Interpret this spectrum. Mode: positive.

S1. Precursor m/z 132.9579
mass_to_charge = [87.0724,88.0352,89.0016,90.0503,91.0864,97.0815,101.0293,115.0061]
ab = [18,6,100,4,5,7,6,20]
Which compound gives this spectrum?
Likely inorganic or metal-containing ion. This scan alone may not settle the call. Estimated probability 0.74. It comes off at 7.2 min.

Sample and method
Organism: Homo sapiens
Mass spectrometer: LTQ Orbitrap Velos (Thermo Scientific)
This injection: material: maternal plasma
Study: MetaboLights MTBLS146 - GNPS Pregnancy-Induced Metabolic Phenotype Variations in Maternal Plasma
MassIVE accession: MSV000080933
